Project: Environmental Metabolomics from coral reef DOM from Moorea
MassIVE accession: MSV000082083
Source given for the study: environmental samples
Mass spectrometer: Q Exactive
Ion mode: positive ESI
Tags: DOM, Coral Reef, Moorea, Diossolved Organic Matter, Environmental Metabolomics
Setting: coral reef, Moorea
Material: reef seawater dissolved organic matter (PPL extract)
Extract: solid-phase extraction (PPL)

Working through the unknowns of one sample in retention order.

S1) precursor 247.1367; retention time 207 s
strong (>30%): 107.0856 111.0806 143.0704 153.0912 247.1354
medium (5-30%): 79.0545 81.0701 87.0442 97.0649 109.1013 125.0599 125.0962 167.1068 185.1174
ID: Small ions: 143.0704 C7H11O3+, 125.0962 C8H13O+, 111.0806 C7H11O+, 109.1013 C8H13+, 97.0649 C6H9O+, 87.0442 C4H7O2+, 81.0701 C6H9+.

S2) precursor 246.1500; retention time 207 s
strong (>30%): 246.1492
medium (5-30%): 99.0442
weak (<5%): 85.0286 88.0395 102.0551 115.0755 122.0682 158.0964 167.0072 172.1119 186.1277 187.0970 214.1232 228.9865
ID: Tentative composition C15H20NO2+. This scan alone may not settle the call.
Peak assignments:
- 85.0286 = C4H5O2+
- 88.0395 = C3H6NO2+
- 99.0442 = C5H7O2+
- 102.0551 = C4H8NO2+
- 115.0755 = C6H11O2+
- 158.0964 = C11H12N+ (loss of C4H8O2)
- 172.1119 = C12H14N+ (loss of C3H6O2)
- 186.1277 = C13H16N+ (loss of C2H4O2)
- 214.1232 = C14H16NO+ (loss of CH4O)
- 246.1492 = C15H20NO2+ precursor

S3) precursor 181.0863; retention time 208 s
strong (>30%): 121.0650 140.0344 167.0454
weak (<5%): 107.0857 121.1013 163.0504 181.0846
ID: Tentative composition C10H13O3+. May be an in-source fragment. Some main peaks are unassigned, so the spectrum may be mixed.

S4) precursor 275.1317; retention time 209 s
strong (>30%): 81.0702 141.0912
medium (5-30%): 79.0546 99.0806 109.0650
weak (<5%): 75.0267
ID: Tentative composition C13H23O4S+. This scan alone may not settle the call.
Ranked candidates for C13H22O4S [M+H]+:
- 0.15 CC(CS)C(=O)OC1(CCC(=O)O)CCCCC1
- 0.85 something else
Peak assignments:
- 79.0546 = C6H7+
- 81.0702 = C6H9+
- 99.0806 = C6H11O+
- 109.0650 = C7H9O+
- 141.0912 = C8H13O2+

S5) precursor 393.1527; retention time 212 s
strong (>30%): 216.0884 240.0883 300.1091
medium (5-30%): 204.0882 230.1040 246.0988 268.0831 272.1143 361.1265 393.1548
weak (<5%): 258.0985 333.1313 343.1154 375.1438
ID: [M+H]+ of C16H20N6O6; best candidate, uncertain: COC(=O)NC(C(=O)OC)C(O)Cc1c(C)nc2n(C)c3nc[nH]c3c(=O)n12. Likely class: Carboxylic acids and derivatives.
Ranked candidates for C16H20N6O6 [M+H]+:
- 0.67 COC(=O)NC(C(=O)OC)C(O)Cc1c(C)nc2n(C)c3nc[nH]c3c(=O)n12
- 0.03 COC(=O)NC(CC(O)c1c(C)nc2n(C)c3nc[nH]c3c(=O)n12)C(=O)OC (in silico)
- 0.30 something else
Peak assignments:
- 204.0882 = C9H10N5O+
- 216.0884 = C10H10N5O+
- 230.1040 = C11H12N5O+
- 240.0883 = C12H10N5O+
- 246.0988 = C11H12N5O2+
- 268.0831 = C13H10N5O2+
- 272.1143 = C13H14N5O2+
- 300.1091 = C14H14N5O3+ (loss of C2H7NO3)
- 361.1265 = C15H17N6O5+ (loss of CH4O)
- 393.1548 = C16H21N6O6+ precursor

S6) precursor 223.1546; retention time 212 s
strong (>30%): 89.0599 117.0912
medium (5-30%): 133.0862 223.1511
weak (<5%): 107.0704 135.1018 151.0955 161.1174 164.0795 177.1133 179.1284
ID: [M+H]+ of C10H22O5; best candidate, uncertain: 3,6,9,12-Tetraoxatetradecan-1-ol, CCOCCOCCOCCOCCO. Likely class: Organooxygen compounds.
Ranked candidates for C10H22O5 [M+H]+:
- 0.55 3,6,9,12-Tetraoxatetradecan-1-ol, CCOCCOCCOCCOCCO
- 0.45 something else
Peak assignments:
- 89.0599 = C4H9O2+
- 117.0912 = C6H13O2+
- 133.0862 = C6H13O3+ (loss of C4H10O2)

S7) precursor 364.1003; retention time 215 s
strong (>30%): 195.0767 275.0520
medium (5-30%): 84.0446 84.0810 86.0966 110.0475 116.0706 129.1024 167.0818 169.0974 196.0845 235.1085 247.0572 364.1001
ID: Small ions: 169.0974 C8H13N2O2+, 167.0818 C8H11N2O2+, 129.1024 C6H13N2O+, 116.0706 C5H10NO2+, 86.0966 C5H12N+, 84.0810 C5H10N+, 84.0446 C4H6NO+. Candidate ion formulas, none certain: C13H22N3O5S2+, score 0.42.

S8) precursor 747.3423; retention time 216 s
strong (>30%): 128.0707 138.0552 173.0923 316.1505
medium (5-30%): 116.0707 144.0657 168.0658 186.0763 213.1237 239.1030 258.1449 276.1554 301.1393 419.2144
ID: Small ions: 173.0923 C7H13N2O3+, 168.0658 C8H10NO3+, 144.0657 C6H10NO3+, 138.0552 C7H8NO2+, 128.0707 C6H10NO2+, 116.0707 C5H10NO2+.

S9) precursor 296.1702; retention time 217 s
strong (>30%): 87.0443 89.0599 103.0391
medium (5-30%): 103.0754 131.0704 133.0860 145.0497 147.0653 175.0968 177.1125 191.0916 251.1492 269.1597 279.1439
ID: [M+NH4]+ of C12H22O7; best candidate, uncertain: 1,4,7,10,13,16-hexaoxacyclooctadecan-2-one, O=C1COCCOCCOCCOCCOCCO1.
Ranked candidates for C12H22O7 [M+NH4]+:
- 0.65 1,4,7,10,13,16-hexaoxacyclooctadecan-2-one, O=C1COCCOCCOCCOCCOCCO1
- 0.35 something else
Peak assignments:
- 87.0443 = C4H7O2+
- 89.0599 = C4H9O2+
- 103.0391 = C4H7O3+
- 103.0754 = C5H11O2+
- 131.0704 = C6H11O3+
- 133.0860 = C6H13O3+
- 145.0497 = C6H9O4+
- 147.0653 = C6H11O4+
- 175.0968 = C8H15O4+
- 177.1125 = C8H17O4+
- 191.0916 = C8H15O5+
- 251.1492 = C11H23O6+ (loss of CH3NO)
- 269.1597 = C11H25O7+ (loss of HCN)
- 279.1439 = C12H23O7+ (loss of NH3)

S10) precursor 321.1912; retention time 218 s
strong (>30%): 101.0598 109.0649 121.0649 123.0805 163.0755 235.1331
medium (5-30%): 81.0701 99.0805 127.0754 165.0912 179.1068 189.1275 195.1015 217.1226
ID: Candidate ion formulas, none certain: C15H29O7+, score 0.78. Top candidate: [M+H]+ of C15H28O7. Assuming C15H29O7+: fragment formulas: 235.1331 C14H19O3+, 217.1226 C14H17O2+, 189.1275 C13H17O+, 165.0912 C10H13O2+, 163.0755 C10H11O2+, 127.0754 C7H11O2+, 123.0805 C8H11O+, 121.0649 C8H9O+, 109.0649 C7H9O+, 101.0598 C5H9O2+, 99.0805 C6H11O+, 81.0701 C6H9+.

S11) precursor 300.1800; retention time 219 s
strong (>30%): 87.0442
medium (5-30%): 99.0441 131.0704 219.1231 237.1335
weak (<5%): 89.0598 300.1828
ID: Small ions: 131.0704 C6H11O3+, 99.0441 C5H7O2+, 87.0442 C4H7O2+. Candidate ion formulas, none certain: C15H26NO5+, score 0.37.

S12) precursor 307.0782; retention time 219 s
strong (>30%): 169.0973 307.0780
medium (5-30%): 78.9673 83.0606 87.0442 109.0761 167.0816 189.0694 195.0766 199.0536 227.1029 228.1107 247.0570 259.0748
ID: Losses from the precursor: CH4S to 259.0748. Small ions: 87.0442 C4H7O2+, 83.0606 C4H7N2+. Candidate ion formulas, none certain: C11H19N2O4S2+, score 0.43.

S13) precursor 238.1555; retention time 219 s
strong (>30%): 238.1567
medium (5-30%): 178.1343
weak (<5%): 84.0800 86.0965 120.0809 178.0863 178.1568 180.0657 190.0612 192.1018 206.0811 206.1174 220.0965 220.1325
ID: Tentative composition C12H20N3O2+. Another ion of the same compound would help confirm this.
Peak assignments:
- 84.0800 = C5H10N+
- 86.0965 = C5H12N+
- 120.0809 = C8H10N+
- 178.0863 = C10H12NO2+ (loss of C2H8N2)
- 178.1343 = C10H16N3+ (loss of C2H4O2)
- 192.1018 = C11H14NO2+ (loss of CH6N2)
- 238.1567 = C12H20N3O2+ precursor

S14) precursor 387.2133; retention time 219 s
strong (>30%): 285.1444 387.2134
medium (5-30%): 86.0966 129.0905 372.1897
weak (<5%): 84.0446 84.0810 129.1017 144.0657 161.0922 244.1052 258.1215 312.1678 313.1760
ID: Small ions: 161.0922 C6H13N2O3+, 144.0657 C6H10NO3+, 86.0966 C5H12N+, 84.0810 C5H10N+. Candidate ion formulas, none certain: C18H31N2O7+, score 0.33.

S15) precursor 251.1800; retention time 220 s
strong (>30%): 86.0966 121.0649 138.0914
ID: Small ions: 86.0966 C5H12N+.
